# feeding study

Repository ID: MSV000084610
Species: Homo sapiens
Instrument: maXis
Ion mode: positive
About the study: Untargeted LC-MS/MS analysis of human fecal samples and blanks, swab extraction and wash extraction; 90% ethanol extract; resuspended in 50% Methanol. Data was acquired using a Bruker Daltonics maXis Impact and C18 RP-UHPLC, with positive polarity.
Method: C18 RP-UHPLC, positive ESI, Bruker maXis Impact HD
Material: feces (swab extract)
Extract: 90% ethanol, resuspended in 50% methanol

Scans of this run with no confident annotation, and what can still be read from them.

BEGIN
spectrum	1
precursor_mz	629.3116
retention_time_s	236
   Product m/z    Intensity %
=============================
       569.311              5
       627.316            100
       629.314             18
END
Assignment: Best ion formula, uncertain: C26H54KO14+. Another ion of the same compound would help confirm this. Much of the strong signal is not assigned to this ion.

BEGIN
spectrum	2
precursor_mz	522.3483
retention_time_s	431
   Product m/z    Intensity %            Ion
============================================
        86.095              9      C5H12N+
        97.064              7       C6H9O+
       104.106             14     C5H14NO+
       123.038             11
       123.078             16      C8H11O+
       166.066              6      C12H8N+
       184.071            100   C5H15NO4P+
       185.075             10
       209.075              7
       267.118              9
       277.137              8
       279.117              7
       339.285              7    C21H39O3+
       522.349              9    precursor
END
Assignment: Best ion formula, uncertain: C26H53NO7P+.

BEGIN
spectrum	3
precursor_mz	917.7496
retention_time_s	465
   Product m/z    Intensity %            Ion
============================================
       123.040             13
       123.079             15      C8H11O+
       137.054             11
       175.146             12      C13H19+
       191.177             11      C14H23+
       203.176             14
       207.171             16
       209.076             11
       247.204             10     C17H27O+
       423.357             73     C30H47O+
       424.359             16
       441.368            100    C30H49O2+
       442.370             34
       459.217             11
END
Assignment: Best ion formula, uncertain: C60H101O6+. A better scan would help confirm this.

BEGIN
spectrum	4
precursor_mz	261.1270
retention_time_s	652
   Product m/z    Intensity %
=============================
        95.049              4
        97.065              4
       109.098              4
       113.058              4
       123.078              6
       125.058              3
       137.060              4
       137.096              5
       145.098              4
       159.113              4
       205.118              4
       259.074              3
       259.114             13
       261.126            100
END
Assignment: Ion formula C19H17O+; adduct and structure open. A better scan would help confirm this.
